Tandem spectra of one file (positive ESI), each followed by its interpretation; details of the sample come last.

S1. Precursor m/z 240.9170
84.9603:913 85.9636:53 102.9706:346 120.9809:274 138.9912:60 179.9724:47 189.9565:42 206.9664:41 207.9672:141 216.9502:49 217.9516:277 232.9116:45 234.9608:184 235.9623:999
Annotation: Likely inorganic or metal-containing ion. Estimated probability 0.65. Retention 1.6 min.

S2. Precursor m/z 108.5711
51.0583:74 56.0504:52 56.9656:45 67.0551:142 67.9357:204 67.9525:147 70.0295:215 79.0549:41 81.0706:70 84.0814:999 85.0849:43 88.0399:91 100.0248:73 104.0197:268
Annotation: No confident formula. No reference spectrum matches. Retention 1.6 min.

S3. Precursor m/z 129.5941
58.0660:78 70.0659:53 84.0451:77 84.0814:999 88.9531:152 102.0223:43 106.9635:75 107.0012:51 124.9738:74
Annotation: No confident formula. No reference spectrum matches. Retention 1.6 min.

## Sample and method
Acquired on: Q Exactive
Material: sewage sludge
Method: iterative inclusion list acquisition
Study: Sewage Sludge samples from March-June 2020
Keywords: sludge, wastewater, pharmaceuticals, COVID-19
